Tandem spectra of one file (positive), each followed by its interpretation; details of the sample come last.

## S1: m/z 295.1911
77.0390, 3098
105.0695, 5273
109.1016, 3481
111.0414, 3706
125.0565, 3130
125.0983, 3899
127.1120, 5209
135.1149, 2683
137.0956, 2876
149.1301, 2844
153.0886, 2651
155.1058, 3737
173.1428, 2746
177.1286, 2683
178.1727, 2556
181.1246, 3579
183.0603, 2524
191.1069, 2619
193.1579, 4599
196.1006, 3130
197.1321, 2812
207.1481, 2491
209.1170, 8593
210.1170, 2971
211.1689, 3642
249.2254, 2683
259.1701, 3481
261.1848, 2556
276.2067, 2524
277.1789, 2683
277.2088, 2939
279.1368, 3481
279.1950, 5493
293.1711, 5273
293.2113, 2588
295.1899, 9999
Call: Composition C17H27O4+; not identified further. Elutes at 247 s.

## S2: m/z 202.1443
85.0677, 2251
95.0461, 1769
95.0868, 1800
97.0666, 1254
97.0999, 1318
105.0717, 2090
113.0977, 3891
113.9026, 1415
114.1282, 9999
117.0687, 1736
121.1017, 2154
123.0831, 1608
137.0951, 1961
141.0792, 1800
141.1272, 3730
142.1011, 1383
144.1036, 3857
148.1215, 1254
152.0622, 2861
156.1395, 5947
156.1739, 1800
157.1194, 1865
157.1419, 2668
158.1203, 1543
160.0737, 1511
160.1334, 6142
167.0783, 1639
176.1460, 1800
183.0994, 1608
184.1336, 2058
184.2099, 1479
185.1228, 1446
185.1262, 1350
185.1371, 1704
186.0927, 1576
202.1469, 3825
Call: Composition C10H20NO3+; not identified further. A better scan would help confirm this. Elutes at 241 s.

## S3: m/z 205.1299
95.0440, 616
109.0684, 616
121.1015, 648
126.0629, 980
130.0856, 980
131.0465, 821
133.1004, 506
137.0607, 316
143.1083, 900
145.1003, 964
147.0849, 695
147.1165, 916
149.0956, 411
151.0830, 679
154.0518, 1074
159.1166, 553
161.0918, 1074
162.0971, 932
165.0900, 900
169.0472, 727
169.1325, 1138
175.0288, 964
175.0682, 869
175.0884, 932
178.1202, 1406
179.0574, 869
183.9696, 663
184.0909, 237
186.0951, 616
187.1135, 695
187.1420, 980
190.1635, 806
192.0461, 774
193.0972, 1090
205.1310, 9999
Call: Best ion formula, uncertain: C10H18N2NaO+. This spectrum alone may not be enough to confirm it. Elutes at 247 s.

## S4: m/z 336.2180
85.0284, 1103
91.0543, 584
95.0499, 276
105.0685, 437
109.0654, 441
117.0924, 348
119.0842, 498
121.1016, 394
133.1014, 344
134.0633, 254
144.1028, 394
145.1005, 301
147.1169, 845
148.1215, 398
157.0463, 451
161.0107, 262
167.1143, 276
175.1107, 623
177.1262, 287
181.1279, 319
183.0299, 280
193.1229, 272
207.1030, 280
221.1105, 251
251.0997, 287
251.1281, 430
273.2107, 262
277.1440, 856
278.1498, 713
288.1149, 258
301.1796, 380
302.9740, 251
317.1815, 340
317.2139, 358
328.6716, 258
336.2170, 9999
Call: Best ion formula, uncertain: C19H30NO4+. Elutes at 242 s.
Peak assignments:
- 85.0284 C4H5O2+
- 91.0543 C7H7+
- 95.0499 C6H7O+
- 109.0654 C7H9O+
- 121.1016 C9H13+
- 133.1014 C10H13+
- 144.1028 C7H14NO2+
- 145.1005 C11H13+
- 147.1169 C11H15+
- 175.1107 C12H15O+
- 193.1229 C12H17O2+
- 207.1030 C12H15O3+
- 251.1281 C14H19O4+ loss of C5H11N
- 277.1440 C16H21O4+ loss of C3H9N
- 278.1498 C16H22O4+•
- 301.1796 C19H25O3+ loss of H2O + NH3
- 336.2170 precursor

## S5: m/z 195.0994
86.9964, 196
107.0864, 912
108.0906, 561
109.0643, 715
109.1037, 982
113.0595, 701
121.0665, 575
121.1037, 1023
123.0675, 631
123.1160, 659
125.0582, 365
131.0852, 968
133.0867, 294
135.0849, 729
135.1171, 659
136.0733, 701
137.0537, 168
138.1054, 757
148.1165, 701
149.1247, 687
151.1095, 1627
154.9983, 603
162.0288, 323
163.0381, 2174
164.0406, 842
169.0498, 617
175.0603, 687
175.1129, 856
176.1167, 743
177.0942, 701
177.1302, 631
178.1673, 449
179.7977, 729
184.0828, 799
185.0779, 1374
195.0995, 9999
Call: Best ion formula, uncertain: C9H16NaO3+. A better scan would help confirm this. Elutes at 246 s.

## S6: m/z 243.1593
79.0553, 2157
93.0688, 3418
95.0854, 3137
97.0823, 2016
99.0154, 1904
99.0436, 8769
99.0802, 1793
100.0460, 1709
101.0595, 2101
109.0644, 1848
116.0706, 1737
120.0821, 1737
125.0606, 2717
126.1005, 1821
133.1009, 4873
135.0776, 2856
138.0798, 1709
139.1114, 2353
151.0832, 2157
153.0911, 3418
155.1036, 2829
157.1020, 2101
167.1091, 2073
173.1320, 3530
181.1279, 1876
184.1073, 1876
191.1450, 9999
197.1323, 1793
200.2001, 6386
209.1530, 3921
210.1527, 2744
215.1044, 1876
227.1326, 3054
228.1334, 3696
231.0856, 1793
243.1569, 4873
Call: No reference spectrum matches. No confident formula. Low-mass fragments fit 173.1320 C13H17+, 125.0606 C7H9O2+, 95.0854 C7H11+, 79.0553 C6H7+. Elutes at 243 s.

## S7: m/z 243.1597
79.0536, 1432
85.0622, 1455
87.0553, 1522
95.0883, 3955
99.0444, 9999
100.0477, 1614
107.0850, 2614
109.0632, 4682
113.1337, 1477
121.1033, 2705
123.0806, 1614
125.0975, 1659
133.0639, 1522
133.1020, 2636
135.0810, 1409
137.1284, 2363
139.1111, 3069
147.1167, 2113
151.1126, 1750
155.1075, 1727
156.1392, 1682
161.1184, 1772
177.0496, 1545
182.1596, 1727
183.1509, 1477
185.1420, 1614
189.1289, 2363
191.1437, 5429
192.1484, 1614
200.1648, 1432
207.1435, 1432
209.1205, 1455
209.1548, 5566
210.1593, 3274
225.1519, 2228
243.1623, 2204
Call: Best ion formula, uncertain: C13H23O4+. Elutes at 244 s.

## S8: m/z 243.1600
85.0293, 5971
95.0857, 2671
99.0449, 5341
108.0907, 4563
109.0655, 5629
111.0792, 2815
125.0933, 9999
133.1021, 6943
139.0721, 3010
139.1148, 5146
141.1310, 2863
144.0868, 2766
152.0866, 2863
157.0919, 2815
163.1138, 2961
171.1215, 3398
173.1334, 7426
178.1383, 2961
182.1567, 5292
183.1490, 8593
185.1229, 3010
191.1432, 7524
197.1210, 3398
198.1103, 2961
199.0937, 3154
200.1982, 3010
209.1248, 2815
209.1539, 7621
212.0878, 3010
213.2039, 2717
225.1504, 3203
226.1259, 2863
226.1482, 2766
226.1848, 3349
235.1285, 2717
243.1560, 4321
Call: Best ion formula, uncertain: C13H23O4+. A better scan would help confirm this. Some main peaks are unassigned, so the spectrum may be mixed. Elutes at 245 s.

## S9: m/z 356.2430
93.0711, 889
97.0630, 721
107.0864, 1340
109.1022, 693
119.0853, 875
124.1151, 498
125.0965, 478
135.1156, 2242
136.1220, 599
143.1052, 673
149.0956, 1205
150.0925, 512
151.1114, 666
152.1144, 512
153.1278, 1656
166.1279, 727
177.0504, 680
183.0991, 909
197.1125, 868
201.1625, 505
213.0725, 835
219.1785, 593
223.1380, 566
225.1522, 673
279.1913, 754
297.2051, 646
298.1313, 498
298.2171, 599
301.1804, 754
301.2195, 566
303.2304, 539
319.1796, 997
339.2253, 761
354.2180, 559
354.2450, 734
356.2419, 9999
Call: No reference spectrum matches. No confident formula. Low-mass fragments fit 153.1278 C10H17O+, 125.0965 C8H13O+, 119.0853 C9H11+, 109.1022 C8H13+, 107.0864 C8H11+. Elutes at 247 s.

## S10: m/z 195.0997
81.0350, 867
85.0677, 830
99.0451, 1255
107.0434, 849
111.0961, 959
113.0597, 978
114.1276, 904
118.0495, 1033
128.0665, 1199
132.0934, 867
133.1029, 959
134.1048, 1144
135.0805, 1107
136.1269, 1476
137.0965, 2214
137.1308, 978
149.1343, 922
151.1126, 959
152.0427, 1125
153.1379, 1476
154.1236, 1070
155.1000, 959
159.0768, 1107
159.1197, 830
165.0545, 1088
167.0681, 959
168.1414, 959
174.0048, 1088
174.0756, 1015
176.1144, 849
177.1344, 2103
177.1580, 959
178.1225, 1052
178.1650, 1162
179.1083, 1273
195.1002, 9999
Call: Best ion formula, uncertain: C9H16NaO3+. A better scan would help confirm this. Elutes at 244 s.

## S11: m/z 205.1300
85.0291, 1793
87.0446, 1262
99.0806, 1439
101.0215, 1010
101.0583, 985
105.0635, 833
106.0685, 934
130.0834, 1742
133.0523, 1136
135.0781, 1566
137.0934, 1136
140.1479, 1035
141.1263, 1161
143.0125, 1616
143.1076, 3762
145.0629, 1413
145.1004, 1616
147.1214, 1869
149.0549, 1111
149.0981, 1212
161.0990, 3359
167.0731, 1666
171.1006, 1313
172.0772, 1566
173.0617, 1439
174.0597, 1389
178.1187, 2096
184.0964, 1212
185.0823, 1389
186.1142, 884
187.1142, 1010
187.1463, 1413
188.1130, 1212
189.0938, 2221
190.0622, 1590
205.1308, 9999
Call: Best ion formula, uncertain: C10H18N2NaO+. This ion alone may not settle the call. Some main peaks are unassigned, so the spectrum may be mixed. Elutes at 245 s.

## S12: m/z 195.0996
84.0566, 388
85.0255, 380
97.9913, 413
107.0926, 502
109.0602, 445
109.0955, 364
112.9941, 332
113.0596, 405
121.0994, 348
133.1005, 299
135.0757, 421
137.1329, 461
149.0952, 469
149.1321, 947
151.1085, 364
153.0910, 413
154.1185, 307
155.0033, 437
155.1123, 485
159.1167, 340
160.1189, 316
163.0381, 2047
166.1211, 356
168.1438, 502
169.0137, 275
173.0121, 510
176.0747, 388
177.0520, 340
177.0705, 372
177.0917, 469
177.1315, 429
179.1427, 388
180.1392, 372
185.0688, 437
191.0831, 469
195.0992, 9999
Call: Best ion formula, uncertain: C9H16NaO3+. A better scan would help confirm this. Elutes at 245 s.

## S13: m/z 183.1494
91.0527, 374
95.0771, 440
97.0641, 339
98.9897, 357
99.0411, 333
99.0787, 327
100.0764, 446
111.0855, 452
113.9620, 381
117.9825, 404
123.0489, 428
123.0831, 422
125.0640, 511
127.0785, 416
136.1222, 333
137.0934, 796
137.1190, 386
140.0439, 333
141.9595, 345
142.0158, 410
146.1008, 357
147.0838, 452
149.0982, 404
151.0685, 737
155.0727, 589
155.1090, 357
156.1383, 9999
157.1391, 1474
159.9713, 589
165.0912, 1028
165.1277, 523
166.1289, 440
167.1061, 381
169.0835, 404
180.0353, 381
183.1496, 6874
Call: Ion C10H19N2O+, likely [M+H]+ of C10H18N2O; structure open. Elutes at 242 s.
Peak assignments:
- 100.0764 C5H10NO+ loss of C5H9N
- 156.1383 C9H18NO+ loss of HCN
- 183.1496 precursor

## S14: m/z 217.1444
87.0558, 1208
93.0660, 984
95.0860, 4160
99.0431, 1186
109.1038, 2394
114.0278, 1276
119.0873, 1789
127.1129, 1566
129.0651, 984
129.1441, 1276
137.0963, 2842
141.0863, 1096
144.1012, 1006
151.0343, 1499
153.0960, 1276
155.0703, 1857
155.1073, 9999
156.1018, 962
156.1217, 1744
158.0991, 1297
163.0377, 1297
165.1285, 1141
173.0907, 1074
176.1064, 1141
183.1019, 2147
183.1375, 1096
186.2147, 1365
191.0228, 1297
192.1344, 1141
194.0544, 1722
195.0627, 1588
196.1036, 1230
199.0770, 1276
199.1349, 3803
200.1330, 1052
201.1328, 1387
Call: Best ion formula, uncertain: C11H21O4+. Elutes at 243 s.

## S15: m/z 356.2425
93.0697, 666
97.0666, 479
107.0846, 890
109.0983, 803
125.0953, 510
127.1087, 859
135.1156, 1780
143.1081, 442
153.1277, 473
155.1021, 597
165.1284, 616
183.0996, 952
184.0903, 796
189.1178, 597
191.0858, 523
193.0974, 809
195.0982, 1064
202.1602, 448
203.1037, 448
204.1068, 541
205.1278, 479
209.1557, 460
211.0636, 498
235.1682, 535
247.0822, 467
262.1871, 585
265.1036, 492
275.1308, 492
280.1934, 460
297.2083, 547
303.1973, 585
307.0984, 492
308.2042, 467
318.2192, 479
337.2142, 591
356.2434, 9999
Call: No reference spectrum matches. No confident formula. Low-mass fragments fit 165.1284 C11H17O+, 153.1277 C10H17O+, 93.0697 C7H9+. Elutes at 245 s.

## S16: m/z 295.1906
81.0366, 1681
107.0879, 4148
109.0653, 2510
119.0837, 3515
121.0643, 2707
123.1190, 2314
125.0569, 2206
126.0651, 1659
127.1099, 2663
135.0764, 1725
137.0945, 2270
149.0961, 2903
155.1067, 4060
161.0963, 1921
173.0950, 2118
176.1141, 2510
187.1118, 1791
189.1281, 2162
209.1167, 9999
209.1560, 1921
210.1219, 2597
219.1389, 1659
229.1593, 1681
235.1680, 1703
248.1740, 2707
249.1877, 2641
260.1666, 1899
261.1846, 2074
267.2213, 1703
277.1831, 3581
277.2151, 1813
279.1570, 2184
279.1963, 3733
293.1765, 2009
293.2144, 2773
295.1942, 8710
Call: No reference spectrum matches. No confident formula. Losses from the precursor: C2H4O2 to 235.1680. Low-mass fragments fit 109.0653 C7H9O+. Elutes at 248 s.

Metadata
Listed for the study as a whole: Homo sapiens, environmental samples
Instrument: maXis
Preparation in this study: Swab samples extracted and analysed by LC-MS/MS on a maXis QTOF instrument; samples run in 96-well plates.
Sample: material: house floor surface
Project: Amazon skin and environmental samples
Tags: Amazon, skin, environment
